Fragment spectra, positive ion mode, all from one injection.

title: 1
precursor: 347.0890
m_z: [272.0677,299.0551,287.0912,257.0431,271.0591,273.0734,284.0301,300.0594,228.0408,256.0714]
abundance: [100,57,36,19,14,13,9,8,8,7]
ann: ["C15H12O5+•",null,"C16H15O5+","C14H9O5+","C15H11O5+",null,null,null,null,null]
Assignment: Ion C19H16NaO5+, likely [M+Na]+ of C19H16O5; structure open. Another ion of the same compound would help confirm this. Confidence 0.89. RT = 4.0 min

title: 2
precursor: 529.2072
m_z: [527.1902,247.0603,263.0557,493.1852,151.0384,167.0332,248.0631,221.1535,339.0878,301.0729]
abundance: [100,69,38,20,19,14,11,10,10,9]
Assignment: Ion formula probably C28H33O10+. This scan alone may not settle the call. RT = 4.0 min

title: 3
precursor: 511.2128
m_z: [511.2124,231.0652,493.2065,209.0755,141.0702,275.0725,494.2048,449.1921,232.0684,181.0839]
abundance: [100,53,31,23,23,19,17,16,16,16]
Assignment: By mass alone: 141.0702 C11H9+. RT = 4.0 min

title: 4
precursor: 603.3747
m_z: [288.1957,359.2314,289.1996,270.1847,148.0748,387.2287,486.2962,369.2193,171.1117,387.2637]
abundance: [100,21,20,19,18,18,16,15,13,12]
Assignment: Candidate ion formulas, none certain: C37H51N2O5+, score 0.09. RT = 4.1 min

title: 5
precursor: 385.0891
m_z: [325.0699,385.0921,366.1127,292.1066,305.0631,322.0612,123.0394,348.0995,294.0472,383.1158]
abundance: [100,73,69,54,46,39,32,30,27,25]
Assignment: Ion formula probably C18H18NaO8+. RT = 4.1 min

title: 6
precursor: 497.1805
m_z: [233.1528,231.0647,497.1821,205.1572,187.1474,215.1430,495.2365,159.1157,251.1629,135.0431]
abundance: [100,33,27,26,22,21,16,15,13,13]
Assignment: Candidate ion formulas, none certain: C27H29O9+, score 0.49. By mass alone: 159.1157 C12H15+. RT = 4.2 min

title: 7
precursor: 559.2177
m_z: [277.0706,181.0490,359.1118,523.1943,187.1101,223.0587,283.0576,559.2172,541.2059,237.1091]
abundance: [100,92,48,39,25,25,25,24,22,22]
ann: ["C14H13O6+","C9H9O4+","C19H19O7+","C29H31O9+","C13H15O+","C11H11O5+","C16H11O5+","precursor","C29H33O10+","C13H17O4+"]
Assignment: Ion formula probably C29H35O11+. Confidence 0.79. RT = 4.2 min

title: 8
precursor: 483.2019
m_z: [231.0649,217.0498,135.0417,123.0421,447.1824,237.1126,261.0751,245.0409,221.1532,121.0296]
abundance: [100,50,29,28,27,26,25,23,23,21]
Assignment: No annotation. RT = 4.2 min

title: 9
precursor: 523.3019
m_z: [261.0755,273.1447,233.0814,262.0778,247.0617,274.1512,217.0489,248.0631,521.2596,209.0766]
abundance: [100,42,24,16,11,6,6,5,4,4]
ann: ["C14H13O5+",null,null,null,null,null,"C12H9O4+",null,null,null]
Assignment: Ion formula probably C30H44NaO6+. Another ion of the same compound would help confirm this. Confidence 0.77. RT = 4.2 min

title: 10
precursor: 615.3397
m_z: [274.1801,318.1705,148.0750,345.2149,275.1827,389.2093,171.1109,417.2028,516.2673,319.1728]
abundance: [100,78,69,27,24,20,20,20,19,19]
ann: ["C17H24NO2+","C21H22N2O+•","C9H10NO+","C20H29N2O3+",null,"C26H29O3+","C8H15N2O2+",null,"C27H38N3O7+",null]
Assignment: Ion formula probably C32H47N4O8+. Confidence 0.50. RT = 4.2 min

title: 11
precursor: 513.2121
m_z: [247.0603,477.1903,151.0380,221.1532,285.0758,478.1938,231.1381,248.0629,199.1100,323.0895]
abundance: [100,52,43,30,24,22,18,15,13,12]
ann: ["C13H11O5+","C28H29O7+","C8H7O3+","C14H21O2+","C16H13O5+",null,"C15H19O2+",null,"C14H15O+","C19H15O5+"]
Assignment: Ion formula probably C28H33O9+. This scan alone may not settle the call. Confidence 0.87. RT = 4.2 min.
Structure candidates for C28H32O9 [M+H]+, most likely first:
  Bisvertinolone, CC=CC=CC(=O)C1=C(O)C2(C)C3C(C(=O)C=CC=CC)=C(O)C(C)=C(O)C3(C)OC2(O)C(C)(O)C1=O 24%
  none of these 76%

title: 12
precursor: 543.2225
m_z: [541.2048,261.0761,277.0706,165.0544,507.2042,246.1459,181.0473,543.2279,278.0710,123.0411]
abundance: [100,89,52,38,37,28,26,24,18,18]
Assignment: No confident match or formula. RT = 4.2 min

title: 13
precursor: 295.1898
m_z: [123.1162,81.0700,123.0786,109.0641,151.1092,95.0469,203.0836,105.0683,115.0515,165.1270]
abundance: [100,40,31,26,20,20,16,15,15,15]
ann: ["C9H15+","C6H9+","C8H11O+","C7H9O+",null,null,null,"C8H9+",null,"C11H17O+"]
Assignment: [M+H]+ of C17H26O4; best candidate, uncertain: CCC(C)=CC(C)=CCC(=O)C1CCC(O)C(C)(O)C1=O. Confidence 0.51. RT = 4.2 min.
Structure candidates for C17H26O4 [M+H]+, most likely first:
  CCC(C)=CC(C)=CCC(=O)C1CCC(O)C(C)(O)C1=O 51%
  none of these 49%

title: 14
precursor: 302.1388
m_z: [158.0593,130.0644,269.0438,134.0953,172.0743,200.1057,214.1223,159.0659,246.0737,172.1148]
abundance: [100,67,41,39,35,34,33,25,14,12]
ann: ["C10H8NO+","C9H8N+",null,"C9H12N+","C11H10NO+","C13H14NO+","C14H16NO+","C10H9NO+•","C13H12NO4+",null]
Assignment: Ion C17H20NO4+, likely [M+H]+ of C17H19NO4; structure open. Confidence 0.84. RT = 4.4 min

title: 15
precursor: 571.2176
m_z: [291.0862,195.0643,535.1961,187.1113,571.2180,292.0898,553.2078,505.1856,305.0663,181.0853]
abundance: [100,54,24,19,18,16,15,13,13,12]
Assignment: Candidate ion formulas, none certain: C31H31N4O7+, score 0.10. RT = 4.4 min

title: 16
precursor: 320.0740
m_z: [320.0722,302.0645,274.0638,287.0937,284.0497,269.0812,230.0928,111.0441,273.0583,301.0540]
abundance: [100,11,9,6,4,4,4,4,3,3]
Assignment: Ion C19H14NO2S+, likely [M+H]+ of C19H13NO2S; structure open. RT = 4.4 min

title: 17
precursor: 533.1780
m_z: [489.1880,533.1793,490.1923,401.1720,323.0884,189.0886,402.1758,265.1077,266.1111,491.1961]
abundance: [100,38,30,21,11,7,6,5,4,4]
ann: ["C27H30NaO7+","precursor",null,null,null,null,null,null,null,null]
Assignment: Ion C28H30NaO9+, likely [M+Na]+ of C28H30O9; structure open. Another ion of the same compound would help confirm this. Confidence 0.89. RT = 4.4 min

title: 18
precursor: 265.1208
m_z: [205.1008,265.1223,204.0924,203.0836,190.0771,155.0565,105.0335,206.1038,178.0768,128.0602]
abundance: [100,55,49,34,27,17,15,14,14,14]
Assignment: Candidate ion formulas, none certain: C18H17O2+, score 0.38. RT = 4.4 min

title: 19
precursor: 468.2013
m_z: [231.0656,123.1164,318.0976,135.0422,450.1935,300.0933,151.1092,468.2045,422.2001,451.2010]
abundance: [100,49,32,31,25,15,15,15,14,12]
ann: ["C16H9NO+•","C9H15+","C16H16NO6+","C8H7O2+",null,null,null,null,null,null]
Assignment: Ion formula probably C26H30NO7+. Confidence 0.79. RT = 4.4 min

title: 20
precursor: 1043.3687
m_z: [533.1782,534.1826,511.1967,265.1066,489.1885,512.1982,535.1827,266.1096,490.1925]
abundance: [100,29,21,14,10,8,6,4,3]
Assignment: Ion formula C56H60NaO18+; adduct and structure open. Another ion of the same compound would help confirm this. Much of the strong signal is not assigned to this ion. RT = 4.4 min

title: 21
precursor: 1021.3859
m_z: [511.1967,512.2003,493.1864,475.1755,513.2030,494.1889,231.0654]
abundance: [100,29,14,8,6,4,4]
ann: [null,null,"C21H33O13+",null,null,null,null]
Assignment: Ion C56H61O18+, likely [2M+H]+ of C28H30O9; structure open. Another ion of the same compound would help confirm this. Confidence 0.87. RT = 4.4 min

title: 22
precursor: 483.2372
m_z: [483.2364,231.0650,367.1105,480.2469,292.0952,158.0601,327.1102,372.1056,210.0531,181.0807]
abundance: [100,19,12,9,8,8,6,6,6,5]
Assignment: No annotation. RT = 4.5 min

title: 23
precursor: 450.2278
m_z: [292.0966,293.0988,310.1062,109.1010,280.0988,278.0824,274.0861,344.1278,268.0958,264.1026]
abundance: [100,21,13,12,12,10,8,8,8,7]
ann: ["C18H14NO3+",null,"C18H16NO4+","C8H13+",null,null,"C18H12NO2+",null,"C16H14NO3+",null]
Assignment: Ion formula C27H32NO5+; adduct and structure open. Likely class: Quinolines and derivatives. Confidence 0.99. RT = 4.5 min.
Structure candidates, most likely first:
  COc1ccc(C2(O)c3c(ccc(C=CC(C)(O)CCC=C(C)C)c3O)NC(=O)C2OC)cc1 as [M+H-H2O]+ 22%
  Penigequinolone A, COc1ccc(C2(O)c3c(ccc(C=CC4(C)CCC(C)(C)CO4)c3O)NC(=O)C2OC)cc1 as [M+H-H2O]+ 6%
  Pesimquinolone D, C=C(C)C1CCC(C)=CC1c1ccc2c(c1O)C(O)(c1ccc(OC)cc1)C(OC)C(=O)N2 as [M+H]+ 5%
  Yaequinolone J1, COc1ccc(C2(O)c3c(ccc4c3OC(C)(CCC=C(C)C)C=C4)NC(=O)C2OC)cc1 as [M+H]+ 5%
  none of these 62%

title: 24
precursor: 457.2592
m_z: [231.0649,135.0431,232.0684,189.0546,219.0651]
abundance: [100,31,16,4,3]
ann: ["C13H11O4+","C8H7O2+",null,"C11H9O3+",null]
Assignment: [M+H]+ of C27H36O6; best candidate, uncertain: COc1ccc(-c2cc(O)c(CC=C(C)CCC=C(C)CCC(O)C(C)(C)O)c(=O)o2)cc1. Confidence 0.61. RT = 4.5 min.
Structure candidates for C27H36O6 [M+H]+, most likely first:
  COc1ccc(-c2cc(O)c(CC=C(C)CCC=C(C)CCC(O)C(C)(C)O)c(=O)o2)cc1 61%
  none of these 39%

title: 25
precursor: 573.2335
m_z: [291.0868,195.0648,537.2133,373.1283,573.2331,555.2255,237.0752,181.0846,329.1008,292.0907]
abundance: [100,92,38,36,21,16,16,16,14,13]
ann: [null,"C10H11O4+",null,"C20H21O7+","precursor",null,"C12H13O5+","C10H13O3+","C18H17O6+",null]
Assignment: Ion C30H37O11+, likely [M+H]+ of C30H36O11; structure open. Confidence 0.97. RT = 4.5 min.
Structure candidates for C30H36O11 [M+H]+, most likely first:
  Millmerranone B, COC1=C(O)C(=O)C2(C)C3(O)Cc4c(cc(-c5cc(OC)c(OC)c(OC)c5)oc4=O)OC3(C)CCC2(O)C1(C)C 28%
  none of these 72%

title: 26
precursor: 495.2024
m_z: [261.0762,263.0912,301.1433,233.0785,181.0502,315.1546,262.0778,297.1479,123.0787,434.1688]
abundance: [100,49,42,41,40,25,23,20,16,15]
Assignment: Candidate ion formulas, none certain: C29H27N4O4+, score 0.14. RT = 4.5 min

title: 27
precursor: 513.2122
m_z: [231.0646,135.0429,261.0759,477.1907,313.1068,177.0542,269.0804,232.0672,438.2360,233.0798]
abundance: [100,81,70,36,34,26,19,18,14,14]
ann: ["C13H11O4+","C8H7O2+","C14H13O5+","C28H29O7+","C18H17O5+","C10H9O3+","C16H13O4+",null,null,"C13H13O4+"]
Assignment: Ion formula probably C28H33O9+. Confidence 0.55. RT = 4.6 min

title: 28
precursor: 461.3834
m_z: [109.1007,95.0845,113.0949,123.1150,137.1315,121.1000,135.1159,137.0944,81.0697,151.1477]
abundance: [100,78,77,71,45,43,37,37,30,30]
ann: ["C8H13+","C7H11+","C7H13O+","C9H15+","C10H17+","C9H13+","C10H15+","C9H13O+","C6H9+","C11H19+"]
Assignment: Ion formula probably C26H53O6+. This scan alone may not settle the call. Confidence 0.61. RT = 4.6 min

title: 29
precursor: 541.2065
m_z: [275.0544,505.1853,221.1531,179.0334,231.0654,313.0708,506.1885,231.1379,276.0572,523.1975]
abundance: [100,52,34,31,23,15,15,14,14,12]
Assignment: Candidate ion formulas, none certain: C29H33O10+, score 0.87. Top candidate: [M+H]+ of C29H32O10. Under C29H33O10+: main product ions: 505.1853 C29H29O8+, 313.0708 C17H13O6+, 275.0544 C14H11O6+, 231.1379 C15H19O2+, 231.0654 C13H11O4+, 221.1531 C14H21O2+, 179.0334 C9H7O4+. RT = 4.6 min

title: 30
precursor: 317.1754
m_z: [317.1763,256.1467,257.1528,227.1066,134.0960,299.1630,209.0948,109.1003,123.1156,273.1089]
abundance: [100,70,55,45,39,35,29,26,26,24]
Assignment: Neutral losses: H2O to 299.1630, C2H4O2 to 257.1528. By mass alone: 134.0960 C9H12N+, 123.1156 C9H15+, 109.1003 C8H13+. RT = 4.7 min

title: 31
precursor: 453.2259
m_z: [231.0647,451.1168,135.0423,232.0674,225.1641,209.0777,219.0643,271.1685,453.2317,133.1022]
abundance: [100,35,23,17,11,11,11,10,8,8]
ann: ["C13H11O4+",null,"C8H7O2+",null,null,"C9H14NaO4+","C12H11O4+","C18H23O2+",null,null]
Assignment: Ion formula probably C25H34NaO6+. This scan alone may not settle the call. Confidence 0.69. RT = 4.7 min

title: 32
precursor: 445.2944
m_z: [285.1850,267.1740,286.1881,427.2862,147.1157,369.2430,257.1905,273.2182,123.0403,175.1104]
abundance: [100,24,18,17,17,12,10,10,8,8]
ann: ["C19H25O2+","C19H23O+",null,null,"C11H15+",null,null,"C19H29O+",null,"C12H15O+"]
Assignment: Ion formula probably C27H41O5+. This scan alone may not settle the call. Confidence 0.82. RT = 4.7 min

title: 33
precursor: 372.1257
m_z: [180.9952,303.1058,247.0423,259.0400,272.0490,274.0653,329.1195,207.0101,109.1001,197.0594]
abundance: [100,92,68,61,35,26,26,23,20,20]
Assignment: Candidate ion formulas, none certain: C14H23NNaO9+, score 0.18. Neutral losses: HNCO to 329.1195. By mass alone: 109.1001 C8H13+. RT = 4.7 min

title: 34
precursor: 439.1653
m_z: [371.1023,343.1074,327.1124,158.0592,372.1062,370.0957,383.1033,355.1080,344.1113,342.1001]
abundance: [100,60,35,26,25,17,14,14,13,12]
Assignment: Ion C27H23N2O4+, likely [M+H]+ of C27H22N2O4; structure open. RT = 4.7 min

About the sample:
Organism: Atrocalyx asturiensis
MS platform: impact HD
Preparation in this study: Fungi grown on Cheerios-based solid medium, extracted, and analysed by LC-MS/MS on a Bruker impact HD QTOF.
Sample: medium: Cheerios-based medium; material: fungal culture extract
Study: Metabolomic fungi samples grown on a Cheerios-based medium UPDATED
